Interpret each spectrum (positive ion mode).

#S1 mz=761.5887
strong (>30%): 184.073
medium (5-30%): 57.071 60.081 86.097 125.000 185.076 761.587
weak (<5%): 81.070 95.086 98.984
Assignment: Best ion formula, uncertain: C42H83NO8P+. What was isolated is the M+1 isotope of that ion. (p = 0.81). Elutes at 298 s.

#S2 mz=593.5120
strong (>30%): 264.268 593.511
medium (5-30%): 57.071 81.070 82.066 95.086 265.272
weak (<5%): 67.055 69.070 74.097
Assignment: Low-mass fragments fit 95.086 C7H11+, 82.066 C5H8N+, 81.070 C6H9+, 69.070 C5H9+, 67.055 C5H7+, 57.071 C4H9+. No formula scored well. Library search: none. Elutes at 300 s.

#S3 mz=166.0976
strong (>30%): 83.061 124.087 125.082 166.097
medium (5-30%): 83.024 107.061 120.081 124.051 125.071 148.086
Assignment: Ion C8H12N3O+, likely [M+H]+ of C8H11N3O; structure open. (p = 0.85). Elutes at 306 s.
Candidates for C8H11N3O [M+H]+, with the chance of each: 9% N-(2,5-dimethylpyrimidin-4-yl)acetamide, CC(=O)Nc1nc(C)ncc1C (in silico); 4% CC(=O)Nc1cnc(C)nc1C (in silico); 4% CC(=O)Nc1nc(C)cnc1C (in silico); 83% not listed
Assigned peaks: 83.024 C3H3N2O+ loss of C5H9N; 83.061 C4H7N2+ loss of C4H5NO; 107.061 C6H7N2+ loss of C2H5NO; 124.051 C5H6N3O+ loss of C3H6; 124.087 C6H10N3+ loss of C2H2O; 125.071 C6H9N2O+ loss of C2H3N; 148.086 C8H10N3+ loss of H2O; 166.097 C8H12N3O+ precursor

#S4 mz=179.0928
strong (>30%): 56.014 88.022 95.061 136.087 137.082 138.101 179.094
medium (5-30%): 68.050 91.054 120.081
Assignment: Best ion formula, uncertain: C8H11N4O+. (p = 0.84). Elutes at 314 s.
Assigned peaks: 56.014 C2H2NO+; 68.050 C4H6N+; 95.061 C5H7N2+ loss of C3H4N2O; 136.087 C7H10N3+ loss of HNCO; 137.082 C6H9N4+ loss of C2H2O; 179.094 C8H11N4O+ precursor

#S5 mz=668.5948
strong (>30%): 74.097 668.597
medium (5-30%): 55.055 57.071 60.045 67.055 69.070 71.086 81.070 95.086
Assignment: Probably Cer 42:3;O2, C42H79NO3, as [M+Na]+. This ion alone may not settle the call. (p = 0.86). Elutes at 305 s.
Assigned peaks: 55.055 C4H7+; 57.071 C4H9+; 60.045 C2H6NO+; 67.055 C5H7+; 69.070 C5H9+; 71.086 C5H11+; 74.097 C4H12N+; 81.070 C6H9+; 95.086 C7H11+; 668.597 C42H79NNaO3+ precursor

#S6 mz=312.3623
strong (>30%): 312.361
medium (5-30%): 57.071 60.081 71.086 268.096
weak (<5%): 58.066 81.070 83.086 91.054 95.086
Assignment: Low-mass fragments fit 95.086 C7H11+, 91.054 C7H7+, 83.086 C6H11+, 81.070 C6H9+, 71.086 C5H11+, 60.081 C3H10N+, 58.066 C3H8N+, 57.071 C4H9+. No formula scored well. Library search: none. Elutes at 317 s.

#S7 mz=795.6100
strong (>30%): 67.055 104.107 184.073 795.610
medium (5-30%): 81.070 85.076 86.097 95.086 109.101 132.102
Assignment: Tentatively the lipid PC O-38:5 (C46H84NO7P, [M+H]+). What was isolated is the M+1 isotope of that ion. (p = 0.64). Elutes at 316 s.

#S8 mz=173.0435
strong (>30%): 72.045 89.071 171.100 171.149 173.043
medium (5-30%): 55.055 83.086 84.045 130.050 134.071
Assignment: Ion formula C6H6N4NaO+; adduct and structure open. This ion alone may not settle the call. Some main peaks are unassigned, so the spectrum may be mixed. Elutes at 306 s.

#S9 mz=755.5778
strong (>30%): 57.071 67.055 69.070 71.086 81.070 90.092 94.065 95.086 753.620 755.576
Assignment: Low-mass fragments fit 95.086 C7H11+, 94.065 C6H8N+, 90.092 C4H12NO+, 81.070 C6H9+, 71.086 C5H11+, 69.070 C5H9+, 67.055 C5H7+, 57.071 C4H9+. Formula candidates: C42H79N2O9+ 0.43. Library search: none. Elutes at 309 s.

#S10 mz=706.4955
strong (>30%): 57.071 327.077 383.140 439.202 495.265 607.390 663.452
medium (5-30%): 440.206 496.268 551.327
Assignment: Low-mass fragments fit 57.071 C4H9+. No formula scored well. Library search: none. Elutes at 308 s.

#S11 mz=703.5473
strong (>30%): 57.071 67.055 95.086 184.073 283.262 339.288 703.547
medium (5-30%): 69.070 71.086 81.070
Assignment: Probably PE O-34:2, C39H76NO7P, as [M+H]+. What was isolated is the M+1 isotope of that ion. (p = 0.77). Elutes at 315 s.

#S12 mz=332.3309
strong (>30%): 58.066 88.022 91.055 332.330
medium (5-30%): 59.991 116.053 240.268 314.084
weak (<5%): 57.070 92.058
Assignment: [M]+ of C23H42N; probably Benzyl-dimethyl-tetradecylammonium, CCCCCCCCCCCCCC[N+](C)(C)Cc1ccccc1 or a near isomer. Likely class: Benzene and substituted derivatives. (p = 0.79). Elutes at 310 s.
Candidates for C23H42N [M]+, with the chance of each: 79% Benzyl-dimethyl-tetradecylammonium, CCCCCCCCCCCCCC[N+](C)(C)Cc1ccccc1; 21% not listed
Assigned peaks: 58.066 C3H8N+; 91.055 C7H7+; 332.330 C23H42N+ precursor

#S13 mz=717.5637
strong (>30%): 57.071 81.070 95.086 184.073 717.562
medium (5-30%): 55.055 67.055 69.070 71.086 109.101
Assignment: Low-mass fragments fit 109.101 C8H13+, 95.086 C7H11+, 81.070 C6H9+, 71.086 C5H11+, 69.070 C5H9+, 67.055 C5H7+, 57.071 C4H9+, 55.055 C4H7+. No formula scored well. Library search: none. Elutes at 307 s.

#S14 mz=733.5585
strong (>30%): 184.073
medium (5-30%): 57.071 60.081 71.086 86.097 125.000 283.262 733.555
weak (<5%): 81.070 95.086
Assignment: Low-mass fragments fit 86.097 C5H12N+, 71.086 C5H11+, 60.081 C3H10N+, 57.071 C4H9+. No formula scored well. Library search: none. Elutes at 297 s.

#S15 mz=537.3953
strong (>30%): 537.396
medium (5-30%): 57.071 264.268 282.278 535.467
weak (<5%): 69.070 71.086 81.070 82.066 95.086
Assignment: Low-mass fragments fit 95.086 C7H11+, 82.066 C5H8N+, 81.070 C6H9+, 71.086 C5H11+, 69.070 C5H9+, 57.071 C4H9+. No formula scored well. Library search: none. Elutes at 307 s.

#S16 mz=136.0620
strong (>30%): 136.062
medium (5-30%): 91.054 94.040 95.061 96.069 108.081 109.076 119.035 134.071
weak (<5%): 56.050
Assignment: Ion formula C5H6N5+; adduct and structure open. Elutes at 306 s.

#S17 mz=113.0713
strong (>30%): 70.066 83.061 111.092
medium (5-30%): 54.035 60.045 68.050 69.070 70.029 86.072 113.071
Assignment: Ion C5H9N2O+, likely [M+H]+ of C5H8N2O; structure open. (p = 0.72). Elutes at 303 s.
Candidates for C5H8N2O [M+H]+, with the chance of each: 5% 2H-pyrimidin-1-ylmethanol, OCN1C=CC=NC1; 5% 3-(2-oxoethylamino)propanenitrile, N#CCCNCC=O; 90% not listed
Assigned peaks: 54.035 C3H4N+ loss of C2H5NO; 60.045 C2H6NO+ loss of C3H3N; 68.050 C4H6N+ loss of CH3NO; 70.029 C3H4NO+ loss of C2H5N; 70.066 C4H8N+ loss of HNCO; 83.061 C4H7N2+ loss of CH2O; 113.071 C5H9N2O+ precursor

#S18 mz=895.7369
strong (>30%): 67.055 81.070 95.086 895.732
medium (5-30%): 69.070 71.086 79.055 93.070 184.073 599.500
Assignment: Low-mass fragments fit 95.086 C7H11+, 93.070 C7H9+, 81.070 C6H9+, 79.055 C6H7+, 71.086 C5H11+, 69.070 C5H9+, 67.055 C5H7+. No formula scored well. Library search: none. Elutes at 314 s.

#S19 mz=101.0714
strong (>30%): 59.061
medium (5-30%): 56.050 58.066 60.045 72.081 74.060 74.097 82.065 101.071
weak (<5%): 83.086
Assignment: Ion C4H9N2O+, likely [M+H]+ of C4H8N2O; structure open. (p = 0.81). Elutes at 315 s.
Assigned peaks: 56.050 C3H6N+ loss of CH3NO; 58.066 C3H8N+ loss of HNCO; 59.061 C2H7N2+ loss of C2H2O; 60.045 C2H6NO+ loss of C2H3N; 74.060 C3H8NO+ loss of HCN; 101.071 C4H9N2O+ precursor

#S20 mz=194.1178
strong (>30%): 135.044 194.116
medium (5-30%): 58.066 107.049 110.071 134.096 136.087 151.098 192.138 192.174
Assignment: Ion C11H16NO2+, likely [M+H]+ of C11H15NO2; structure open. (p = 0.79). Elutes at 316 s.
Assigned peaks: 58.066 C3H8N+; 107.049 C7H7O+ loss of C4H9NO; 134.096 C9H12N+ loss of C2H4O2; 135.044 C8H7O2+ loss of C3H9N; 194.116 C11H16NO2+ precursor

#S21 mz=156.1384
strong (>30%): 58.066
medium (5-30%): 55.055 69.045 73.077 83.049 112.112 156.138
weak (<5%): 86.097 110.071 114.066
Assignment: [M+H]+ of C9H17NO, probably Triacetonamine, CC1(C)CC(=O)CC(C)(C)N1. (p = 0.82). Elutes at 299 s.
Candidates for C9H17NO [M+H]+, with the chance of each: 82% Triacetonamine, CC1(C)CC(=O)CC(C)(C)N1; 18% not listed
Assigned peaks: 55.055 C4H7+; 58.066 C3H8N+ loss of C6H10O; 83.049 C5H7O+ loss of C4H11N; 86.097 C5H12N+ loss of C4H6O; 112.112 C7H14N+ loss of C2H4O; 156.138 C9H18NO+ precursor

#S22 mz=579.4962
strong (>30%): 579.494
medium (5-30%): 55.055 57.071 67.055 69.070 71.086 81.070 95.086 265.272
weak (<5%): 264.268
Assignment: Low-mass fragments fit 95.086 C7H11+, 81.070 C6H9+, 71.086 C5H11+, 69.070 C5H9+, 67.055 C5H7+, 57.071 C4H9+, 55.055 C4H7+. No formula scored well. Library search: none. Elutes at 301 s.

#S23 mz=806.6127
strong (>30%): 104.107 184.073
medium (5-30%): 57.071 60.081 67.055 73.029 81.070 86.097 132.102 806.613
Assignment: Low-mass fragments fit 104.107 C5H14NO+, 86.097 C5H12N+, 81.070 C6H9+, 73.029 C3H5O2+, 67.055 C5H7+, 60.081 C3H10N+, 57.071 C4H9+. No formula scored well. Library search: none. Elutes at 306 s.

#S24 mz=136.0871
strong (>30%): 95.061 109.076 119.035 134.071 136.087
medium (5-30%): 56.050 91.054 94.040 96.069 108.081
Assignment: Ion formula C7H10N3+; adduct and structure open. (p = 0.97). Elutes at 315 s.
Assigned peaks: 56.050 C3H6N+ loss of C4H4N2; 94.040 C4H4N3+ loss of C3H6; 95.061 C5H7N2+ loss of C2H3N; 109.076 C6H9N2+ loss of HCN; 136.087 C7H10N3+ precursor

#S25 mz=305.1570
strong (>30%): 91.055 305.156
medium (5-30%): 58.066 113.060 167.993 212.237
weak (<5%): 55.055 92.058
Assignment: Low-mass fragments fit 113.060 C6H9O2+, 91.055 C7H7+, 58.066 C3H8N+. No formula scored well. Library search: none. Elutes at 301 s.

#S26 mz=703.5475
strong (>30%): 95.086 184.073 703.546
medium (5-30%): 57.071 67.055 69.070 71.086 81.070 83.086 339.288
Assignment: Ion formula C39H77NO7P+; adduct and structure open. Likely class: Glycerophospholipids. What was isolated is the M+1 isotope of that ion. (p = 0.96). Elutes at 304 s.

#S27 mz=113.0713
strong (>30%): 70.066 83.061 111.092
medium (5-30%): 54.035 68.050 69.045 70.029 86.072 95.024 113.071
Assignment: Ion C5H9N2O+, likely [M+H]+ of C5H8N2O; structure open. (p = 0.71). Elutes at 314 s.
Candidates for C5H8N2O [M+H]+, with the chance of each: 5% 2H-pyrimidin-1-ylmethanol, OCN1C=CC=NC1; 5% 3-(2-oxoethylamino)propanenitrile, N#CCCNCC=O; 90% not listed
Assigned peaks: 54.035 C3H4N+ loss of C2H5NO; 68.050 C4H6N+ loss of CH3NO; 69.045 C3H5N2+ loss of C2H4O; 70.029 C3H4NO+ loss of C2H5N; 70.066 C4H8N+ loss of HNCO; 83.061 C4H7N2+ loss of CH2O; 113.071 C5H9N2O+ precursor

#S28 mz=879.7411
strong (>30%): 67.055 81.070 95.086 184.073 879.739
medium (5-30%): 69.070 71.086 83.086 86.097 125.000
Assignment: Low-mass fragments fit 95.086 C7H11+, 86.097 C5H12N+, 83.086 C6H11+, 81.070 C6H9+, 71.086 C5H11+, 69.070 C5H9+, 67.055 C5H7+. No formula scored well. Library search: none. Elutes at 311 s.

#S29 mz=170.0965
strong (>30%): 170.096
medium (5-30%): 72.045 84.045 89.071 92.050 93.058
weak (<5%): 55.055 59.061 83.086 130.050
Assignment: Ion formula C12H12N+; adduct and structure open. Elutes at 297 s.

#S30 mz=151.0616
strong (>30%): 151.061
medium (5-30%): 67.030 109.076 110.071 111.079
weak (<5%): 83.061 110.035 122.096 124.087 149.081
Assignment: Ion formula C6H7N4O+; adduct and structure open. This scan alone may not settle the call. Elutes at 298 s.

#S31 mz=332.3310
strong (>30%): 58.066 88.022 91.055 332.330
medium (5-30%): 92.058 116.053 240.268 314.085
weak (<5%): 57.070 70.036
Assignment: [M]+ of C23H42N; probably Benzyl-dimethyl-tetradecylammonium, CCCCCCCCCCCCCC[N+](C)(C)Cc1ccccc1 or a near isomer. Likely class: Benzene and substituted derivatives. (p = 0.79). Elutes at 296 s.
Candidates for C23H42N [M]+, with the chance of each: 79% Benzyl-dimethyl-tetradecylammonium, CCCCCCCCCCCCCC[N+](C)(C)Cc1ccccc1; 21% not listed
Assigned peaks: 57.070 C4H9+; 58.066 C3H8N+; 91.055 C7H7+; 240.268 C16H34N+ loss of C7H8; 332.330 C23H42N+ precursor

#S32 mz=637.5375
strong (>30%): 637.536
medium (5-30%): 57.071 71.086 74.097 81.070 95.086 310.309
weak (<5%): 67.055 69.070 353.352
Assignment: Low-mass fragments fit 95.086 C7H11+, 81.070 C6H9+, 74.097 C4H12N+, 71.086 C5H11+, 69.070 C5H9+, 67.055 C5H7+, 57.071 C4H9+. No formula scored well. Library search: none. Elutes at 305 s.

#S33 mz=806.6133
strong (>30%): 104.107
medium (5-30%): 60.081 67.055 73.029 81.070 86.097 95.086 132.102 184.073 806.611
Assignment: Low-mass fragments fit 104.107 C5H14NO+, 95.086 C7H11+, 86.097 C5H12N+, 81.070 C6H9+, 73.029 C3H5O2+, 67.055 C5H7+, 60.081 C3H10N+. No formula scored well. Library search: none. Elutes at 316 s.

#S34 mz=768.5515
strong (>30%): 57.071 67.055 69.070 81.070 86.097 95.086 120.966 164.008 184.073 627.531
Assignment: Best ion formula, uncertain: C41H80NNaO8P+. Likely class: Glycerophospholipids. (p = 0.58). Elutes at 298 s.
Assigned peaks: 57.071 C4H9+; 67.055 C5H7+; 69.070 C5H9+; 81.070 C6H9+; 86.097 C5H12N+; 95.086 C7H11+; 164.008 C2H8NNaO4P+; 627.531 C39H72NaO4+

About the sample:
Acquired on: Q Exactive Plus
Study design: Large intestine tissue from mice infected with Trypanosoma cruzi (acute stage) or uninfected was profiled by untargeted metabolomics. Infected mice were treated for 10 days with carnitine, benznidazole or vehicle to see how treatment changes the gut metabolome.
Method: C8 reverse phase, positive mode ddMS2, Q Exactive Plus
Run type: standard
Title: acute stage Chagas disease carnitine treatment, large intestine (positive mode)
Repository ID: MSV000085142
